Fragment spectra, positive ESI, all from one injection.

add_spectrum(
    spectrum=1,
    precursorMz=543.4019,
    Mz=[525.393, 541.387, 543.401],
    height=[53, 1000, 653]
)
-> Ranked ion formulas (unconfirmed): C29H55N2O7+, score 0.38. It comes off at 11.3 min.

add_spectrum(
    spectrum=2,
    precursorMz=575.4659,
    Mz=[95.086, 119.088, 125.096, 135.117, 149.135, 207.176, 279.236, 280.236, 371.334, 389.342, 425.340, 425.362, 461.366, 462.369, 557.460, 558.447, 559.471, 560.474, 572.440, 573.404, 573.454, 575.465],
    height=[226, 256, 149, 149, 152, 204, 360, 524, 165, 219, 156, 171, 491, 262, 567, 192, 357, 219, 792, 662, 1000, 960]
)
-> Best ion formula, uncertain: C36H63O5+. This scan alone may not settle the call. It comes off at 11.3 min.

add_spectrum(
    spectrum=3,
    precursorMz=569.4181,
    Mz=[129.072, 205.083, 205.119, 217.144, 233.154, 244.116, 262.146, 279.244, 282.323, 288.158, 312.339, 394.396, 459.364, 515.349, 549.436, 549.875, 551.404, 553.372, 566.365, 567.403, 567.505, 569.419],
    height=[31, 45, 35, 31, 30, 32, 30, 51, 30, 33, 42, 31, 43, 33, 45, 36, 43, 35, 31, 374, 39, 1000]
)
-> Ranked ion formulas (unconfirmed): C31H57N2O7+, score 0.28. It comes off at 11.3 min.

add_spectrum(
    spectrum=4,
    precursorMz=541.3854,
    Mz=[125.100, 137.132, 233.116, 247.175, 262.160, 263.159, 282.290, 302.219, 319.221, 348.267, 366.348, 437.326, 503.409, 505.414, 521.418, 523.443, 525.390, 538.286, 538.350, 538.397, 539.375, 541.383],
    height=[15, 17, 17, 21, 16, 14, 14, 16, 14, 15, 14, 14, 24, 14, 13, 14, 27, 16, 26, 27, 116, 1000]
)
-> Precursor loses HCl to 505.414. It comes off at 11.3 min.

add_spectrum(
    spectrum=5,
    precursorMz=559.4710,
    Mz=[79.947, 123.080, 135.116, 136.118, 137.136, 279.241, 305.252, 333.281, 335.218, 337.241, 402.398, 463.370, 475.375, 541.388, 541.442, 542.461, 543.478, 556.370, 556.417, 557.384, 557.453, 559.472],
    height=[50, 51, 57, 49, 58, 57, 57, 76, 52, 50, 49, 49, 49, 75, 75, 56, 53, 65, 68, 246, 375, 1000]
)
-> Best ion formula, uncertain: C36H63O4+. This scan alone may not settle the call. It comes off at 11.3 min.

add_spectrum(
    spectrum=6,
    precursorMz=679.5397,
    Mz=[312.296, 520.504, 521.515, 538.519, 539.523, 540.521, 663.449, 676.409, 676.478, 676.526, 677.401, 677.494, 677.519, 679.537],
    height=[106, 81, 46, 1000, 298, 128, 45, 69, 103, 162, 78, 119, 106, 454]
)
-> A weak lead: PE-Cer 34:0;O3, C36H75N2O7P, [M+H]+. This scan alone may not settle the call. It comes off at 11.3 min.
Peak formulas, by exact mass: 538.519: C34H68NO3+; 679.537: C36H76N2O7P+ precursor

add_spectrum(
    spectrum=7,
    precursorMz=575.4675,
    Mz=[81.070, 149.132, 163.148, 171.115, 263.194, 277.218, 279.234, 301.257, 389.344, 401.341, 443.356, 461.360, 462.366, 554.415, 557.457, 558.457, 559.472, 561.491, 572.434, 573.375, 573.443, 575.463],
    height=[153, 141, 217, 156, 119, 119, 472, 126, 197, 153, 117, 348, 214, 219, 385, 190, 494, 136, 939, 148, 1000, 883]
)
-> Best ion formula, uncertain: C36H63O5+. This scan alone may not settle the call. It comes off at 11.3 min.

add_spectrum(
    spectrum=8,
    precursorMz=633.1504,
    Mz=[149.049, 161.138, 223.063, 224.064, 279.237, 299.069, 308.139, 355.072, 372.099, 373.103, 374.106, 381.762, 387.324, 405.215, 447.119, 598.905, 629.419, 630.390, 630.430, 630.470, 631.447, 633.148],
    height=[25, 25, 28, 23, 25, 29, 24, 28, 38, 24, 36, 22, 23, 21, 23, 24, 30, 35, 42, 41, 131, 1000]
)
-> Best ion formula, uncertain: C27H30NaO16+. Another ion of the same compound would help confirm this. It comes off at 11.3 min.

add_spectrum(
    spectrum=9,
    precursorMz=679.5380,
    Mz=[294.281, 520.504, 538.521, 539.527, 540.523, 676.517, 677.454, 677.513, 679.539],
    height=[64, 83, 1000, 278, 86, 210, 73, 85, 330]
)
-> Likely the lipid PE-Cer 34:0;O3 (C36H75N2O7P, [M+H]+). It comes off at 11.3 min.
Peak formulas, by exact mass: 294.281: C19H36NO+; 538.521: C34H68NO3+; 679.539: C36H76N2O7P+ precursor

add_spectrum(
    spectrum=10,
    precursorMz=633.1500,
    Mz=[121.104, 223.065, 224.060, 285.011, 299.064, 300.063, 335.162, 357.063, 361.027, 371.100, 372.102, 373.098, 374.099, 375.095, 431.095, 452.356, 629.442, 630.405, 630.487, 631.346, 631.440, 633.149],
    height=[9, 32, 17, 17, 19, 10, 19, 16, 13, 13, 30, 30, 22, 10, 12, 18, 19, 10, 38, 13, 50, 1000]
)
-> Best ion formula, uncertain: C27H30NaO16+. Another ion of the same compound would help confirm this. It comes off at 11.4 min.

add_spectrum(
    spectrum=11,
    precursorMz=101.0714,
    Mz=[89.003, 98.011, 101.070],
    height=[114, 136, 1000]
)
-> Ion formula C4H9N2O+; adduct and structure open. This scan alone may not settle the call. It comes off at 11.4 min.

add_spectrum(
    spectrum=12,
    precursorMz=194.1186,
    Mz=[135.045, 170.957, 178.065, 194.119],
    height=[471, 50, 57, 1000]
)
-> Best ion formula, uncertain: C11H16NO2+. It comes off at 11.4 min.
Peak formulas, by exact mass: 135.045: C8H7O2+; 194.119: C11H16NO2+ precursor

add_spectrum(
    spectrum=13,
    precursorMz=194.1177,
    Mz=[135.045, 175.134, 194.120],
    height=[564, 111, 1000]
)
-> Ion formula C11H16NO2+; adduct and structure open. This scan alone may not settle the call. It comes off at 11.4 min.
Peak formulas, by exact mass: 135.045: C8H7O2+; 194.120: C11H16NO2+ precursor

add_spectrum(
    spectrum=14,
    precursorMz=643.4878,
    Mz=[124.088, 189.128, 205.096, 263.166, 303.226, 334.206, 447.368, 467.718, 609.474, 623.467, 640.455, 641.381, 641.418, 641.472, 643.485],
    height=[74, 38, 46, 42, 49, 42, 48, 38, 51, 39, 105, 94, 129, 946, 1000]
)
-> Best ion formula, uncertain: C40H65O6+. What was isolated is the M+2 isotope of that ion. It comes off at 11.4 min.

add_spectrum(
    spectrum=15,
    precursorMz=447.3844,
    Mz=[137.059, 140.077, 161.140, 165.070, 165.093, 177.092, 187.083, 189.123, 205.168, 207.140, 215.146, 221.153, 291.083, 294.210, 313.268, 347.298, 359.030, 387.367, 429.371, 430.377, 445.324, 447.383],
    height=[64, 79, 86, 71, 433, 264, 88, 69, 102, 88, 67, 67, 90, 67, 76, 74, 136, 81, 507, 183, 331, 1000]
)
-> Best ion formula, uncertain: C29H51O3+. It comes off at 11.4 min.

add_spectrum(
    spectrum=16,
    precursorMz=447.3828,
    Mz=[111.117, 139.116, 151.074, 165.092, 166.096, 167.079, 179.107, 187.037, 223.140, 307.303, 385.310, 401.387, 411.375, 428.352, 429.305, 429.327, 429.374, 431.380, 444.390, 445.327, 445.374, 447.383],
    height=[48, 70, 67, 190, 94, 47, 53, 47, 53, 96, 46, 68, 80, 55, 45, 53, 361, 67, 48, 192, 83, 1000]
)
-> Best ion formula, uncertain: C29H51O3+. It comes off at 11.4 min.

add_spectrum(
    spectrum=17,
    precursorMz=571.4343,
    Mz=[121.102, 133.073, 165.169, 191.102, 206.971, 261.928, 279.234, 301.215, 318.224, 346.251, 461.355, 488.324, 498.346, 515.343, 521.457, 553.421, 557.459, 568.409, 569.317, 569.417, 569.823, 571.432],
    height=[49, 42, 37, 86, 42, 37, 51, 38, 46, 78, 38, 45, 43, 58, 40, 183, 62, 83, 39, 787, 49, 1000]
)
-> Ranked ion formulas (unconfirmed): C31H59N2O7+, score 0.71. If right, neutral C31H58N2O7, [M+H]+. If C31H59N2O7+: fragment formulas: 553.421 C31H57N2O6+, 498.346 C27H48NO7+, 279.234 C18H31O2+, 191.102 C7H15N2O4+, 121.102 C9H13+. Precursor loses H2O to 553.421. It comes off at 11.4 min.

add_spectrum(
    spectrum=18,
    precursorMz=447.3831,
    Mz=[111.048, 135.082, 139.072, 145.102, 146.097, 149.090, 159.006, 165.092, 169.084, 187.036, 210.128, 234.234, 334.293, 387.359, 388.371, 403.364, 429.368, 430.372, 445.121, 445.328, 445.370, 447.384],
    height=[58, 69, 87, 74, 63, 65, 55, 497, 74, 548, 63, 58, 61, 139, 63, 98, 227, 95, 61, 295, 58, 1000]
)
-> Best ion formula, uncertain: C29H51O3+. It comes off at 11.4 min.

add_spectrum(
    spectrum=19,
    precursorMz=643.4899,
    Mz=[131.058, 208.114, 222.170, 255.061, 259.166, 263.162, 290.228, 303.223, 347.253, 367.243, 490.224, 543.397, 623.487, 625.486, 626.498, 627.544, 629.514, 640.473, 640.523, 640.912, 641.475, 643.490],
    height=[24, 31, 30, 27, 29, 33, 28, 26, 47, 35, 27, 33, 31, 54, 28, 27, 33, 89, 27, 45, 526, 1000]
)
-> Ranked ion formulas (unconfirmed): C35H67N2O8+, score 0.15. It comes off at 11.4 min.

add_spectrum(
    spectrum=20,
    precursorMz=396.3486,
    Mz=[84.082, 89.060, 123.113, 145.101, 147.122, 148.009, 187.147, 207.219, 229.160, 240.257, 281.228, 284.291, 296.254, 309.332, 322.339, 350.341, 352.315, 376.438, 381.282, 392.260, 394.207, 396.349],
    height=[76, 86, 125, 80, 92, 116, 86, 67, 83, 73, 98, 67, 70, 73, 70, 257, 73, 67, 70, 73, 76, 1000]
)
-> Best ion formula, uncertain: C24H46NO3+. It comes off at 11.4 min.

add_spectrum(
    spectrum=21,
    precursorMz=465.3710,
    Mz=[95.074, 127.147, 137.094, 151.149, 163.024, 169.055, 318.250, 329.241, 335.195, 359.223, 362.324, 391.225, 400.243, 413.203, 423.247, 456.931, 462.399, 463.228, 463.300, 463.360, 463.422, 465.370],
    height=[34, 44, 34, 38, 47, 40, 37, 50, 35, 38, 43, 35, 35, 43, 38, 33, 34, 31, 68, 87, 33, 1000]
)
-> Small ions: 151.149 C11H19+, 127.147 C9H19+. It comes off at 11.5 min.

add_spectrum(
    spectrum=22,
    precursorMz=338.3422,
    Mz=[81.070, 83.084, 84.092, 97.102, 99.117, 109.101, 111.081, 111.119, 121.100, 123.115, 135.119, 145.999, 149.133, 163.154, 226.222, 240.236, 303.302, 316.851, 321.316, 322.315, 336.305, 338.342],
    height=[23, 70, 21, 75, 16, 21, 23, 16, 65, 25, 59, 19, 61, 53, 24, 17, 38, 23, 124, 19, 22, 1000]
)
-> A weak lead: FA 22:1 amide, C22H43NO, [M+H]+. It comes off at 11.5 min.
Peak formulas, by exact mass: 81.070: C6H9+; 83.084: C6H11+; 97.102: C7H13+; 99.117: C7H15+; 109.101: C8H13+; 111.081: C7H11O+; 111.119: C8H15+; 135.119: C10H15+; 149.133: C11H17+; 321.316: C22H41O+; 338.342: C22H44NO+ precursor

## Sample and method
Species: Mus musculus
Acquired on: maXis
Study design: Fecal metabolomics of mice on high-fat or normal chow diet across NAFLD, NASH and HCC models, including knockouts of immune genes (Iga, Cd8a, Rag1) and antibiotic treatment. The design compares immune-deficient mice with wild-type controls and diets.
Sample metadata: strain: B6; genotype: Cd8a knockout; health: FVB NASH driven HCC, CD8ko; time: 6 months; method: reverse phase C18, ESI positive, maXis Impact HD; treatment: high-fat diet; antibiotics: none; extract: ethanol-water (9:1); material: feces
Project: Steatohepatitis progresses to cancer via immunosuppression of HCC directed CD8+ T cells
